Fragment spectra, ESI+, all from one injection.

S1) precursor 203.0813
intense (30-100%): 185.071 [C11H9N2O+ loss of H2O],203.081 [C11H11N2O2+ (precursor)] | moderate (10-30%): 130.041 [C9H6O+•] | faint (0-10%): 91.043,137.963,162.974,166.958,184.062,186.074
Assignment: Likely Vasicinone, O=c1c2ccccc2nc2n1CCC2O (C11H10N2O2, [M+H]+). Class: Diazanaphthalenes. This scan alone may not settle the call. RT = 1799 s.
Chance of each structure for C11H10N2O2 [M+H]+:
  Vasicinone, O=c1c2ccccc2nc2n1CCC2O (81%)
  none of these (19%)

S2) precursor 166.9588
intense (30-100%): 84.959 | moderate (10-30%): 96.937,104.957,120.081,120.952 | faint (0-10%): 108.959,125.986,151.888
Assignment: Reads as inorganic or metal-containing ion. RT = 1797 s

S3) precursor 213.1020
intense (30-100%): 144.081 [C10H10N+ loss of C3H3NO],169.076 [C11H9N2+ loss of C2H4O],170.083 [C11H10N2+•],198.079 [C12H10N2O+•],213.103 [C13H13N2O+ (precursor)] | moderate (10-30%): 70.065 [C4H8N+],84.959,87.099,136.949,143.059,150.965,155.063 | faint (0-10%): 93.061,118.062
Assignment: Tentatively Harmine, COc1ccc2c(c1)[nH]c1c(C)nccc12 or a related isomer (C13H12N2O, [M+H]+). This scan alone may not settle the call. RT = 1794 s.
Chance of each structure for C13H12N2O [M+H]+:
  Harmine, COc1ccc2c(c1)[nH]c1c(C)nccc12 (39%)
  6-Methoxyharman, COc1ccc2[nH]c3c(C)nccc3c2c1 (8%)
  1-ethyl-9H-pyrido[3,4-b]indol-8-ol, CCc1nccc2c1[nH]c1c(O)cccc12 (4%)
  none of these (49%)

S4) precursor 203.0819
intense (30-100%): 185.071 [C11H9N2O+ loss of H2O],203.082 [C11H11N2O2+ (precursor)] | moderate (10-30%): 77.038 [C6H5+ phenyl],138.964 | faint (0-10%): 82.013,84.960,103.055,128.050 [C9H6N+ loss of C2H5NO2],130.040,130.065 [C9H8N+ loss of C2H3NO2],137.963,150.999,157.100,186.073
Assignment: Likely Vasicinone, O=c1c2ccccc2nc2n1CCC2O (C11H10N2O2, [M+H]+). Class: Diazanaphthalenes. This scan alone may not settle the call. RT = 1798 s.
Chance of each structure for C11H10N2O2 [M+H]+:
  Vasicinone, O=c1c2ccccc2nc2n1CCC2O (83%)
  none of these (17%)

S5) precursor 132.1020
intense (30-100%): 86.096 [C5H12N+ loss of CH2O2] | moderate (10-30%): 88.015,90.987 | faint (0-10%): 69.069,80.994,85.964,87.101,90.976,118.995,132.103 [C6H14NO2+ (precursor)]
Assignment: Tentatively Leucine, CC(C)CC(N)C(=O)O or a related isomer (C6H13NO2, [M+H]+). Class: Carboxylic acids and derivatives. This scan alone may not settle the call. RT = 1794 s.
Chance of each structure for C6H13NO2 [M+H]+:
  Leucine, CC(C)CC(N)C(=O)O (58%)
  Isoleucine, CCC(C)C(N)C(=O)O (11%)
  none of these (31%)

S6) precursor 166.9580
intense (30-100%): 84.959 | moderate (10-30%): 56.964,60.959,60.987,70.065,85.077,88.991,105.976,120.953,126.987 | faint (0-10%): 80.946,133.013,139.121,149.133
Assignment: Reads as inorganic or metal-containing ion. RT = 1797 s

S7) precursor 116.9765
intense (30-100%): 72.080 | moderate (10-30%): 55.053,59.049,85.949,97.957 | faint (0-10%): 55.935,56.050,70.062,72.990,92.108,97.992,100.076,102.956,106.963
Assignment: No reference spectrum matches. No confident formula. RT = 1791 s

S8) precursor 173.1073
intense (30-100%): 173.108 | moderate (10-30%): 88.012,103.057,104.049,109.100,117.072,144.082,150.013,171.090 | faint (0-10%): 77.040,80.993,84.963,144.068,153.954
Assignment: Tentative composition C11H13N2+. RT = 1791 s

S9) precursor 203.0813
intense (30-100%): 185.071 [C11H9N2O+ loss of H2O],203.082 [C11H11N2O2+ (precursor)] | moderate (10-30%): 130.063,186.076 | faint (0-10%): 77.038 [C6H5+],129.046 [C8H5N2+ loss of C3H6O2],132.990,140.049 [C10H6N+ loss of CH5NO2],155.061 [C10H7N2+ loss of CH4O2],167.059
Assignment: Tentatively Vasicinone, O=c1c2ccccc2nc2n1CCC2O (C11H10N2O2, [M+H]+). This scan alone may not settle the call. RT = 1797 s.
Chance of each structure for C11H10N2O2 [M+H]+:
  Vasicinone, O=c1c2ccccc2nc2n1CCC2O (54%)
  none of these (46%)

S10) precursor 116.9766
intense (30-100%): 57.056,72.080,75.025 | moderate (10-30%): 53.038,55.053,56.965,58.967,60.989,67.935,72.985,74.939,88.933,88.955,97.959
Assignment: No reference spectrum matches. No confident formula. RT = 1791 s

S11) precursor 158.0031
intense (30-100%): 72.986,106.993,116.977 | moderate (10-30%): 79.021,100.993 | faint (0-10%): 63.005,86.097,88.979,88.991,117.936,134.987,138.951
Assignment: Reads as inorganic or metal-containing ion. RT = 1787 s

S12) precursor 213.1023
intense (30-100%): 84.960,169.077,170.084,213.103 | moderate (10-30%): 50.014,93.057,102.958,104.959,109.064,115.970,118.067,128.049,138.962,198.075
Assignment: Tentatively Harmine, COc1ccc2c(c1)[nH]c1c(C)nccc12 (C13H12N2O, [M+H]+). RT = 1795 s

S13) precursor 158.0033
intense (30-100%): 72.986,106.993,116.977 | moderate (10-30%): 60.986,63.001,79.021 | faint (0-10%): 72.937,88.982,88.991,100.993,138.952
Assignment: Reads as inorganic or metal-containing ion. RT = 1787 s

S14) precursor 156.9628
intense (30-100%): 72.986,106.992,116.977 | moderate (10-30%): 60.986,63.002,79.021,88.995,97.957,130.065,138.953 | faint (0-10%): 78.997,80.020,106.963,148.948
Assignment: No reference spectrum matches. No confident formula. Neutral losses: H2O to 138.953. RT = 1796 s

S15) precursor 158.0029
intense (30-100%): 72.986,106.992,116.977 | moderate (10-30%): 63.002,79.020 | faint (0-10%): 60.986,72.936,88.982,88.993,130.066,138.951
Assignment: Reads as inorganic or metal-containing ion. RT = 1786 s

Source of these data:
Source: Pseudomonas aeruginosa
Acquired on: timsTOF Pro
Study design: Clinical Pseudomonas aeruginosa isolates were grown in LB medium under standard conditions and their cell-pellet metabolomes profiled by untargeted LC-MS. Strains were grouped by virulence (Galleria mellonella model) and biofilm phenotype to find metabolites that distinguish virulent from avirulent strains.
Method: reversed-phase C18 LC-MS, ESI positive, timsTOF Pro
Medium: LB medium
Extract: methanol
Material: bacterial cell pellet
Strain: isolate ESP058
Time: grown to OD600 about 2
Title: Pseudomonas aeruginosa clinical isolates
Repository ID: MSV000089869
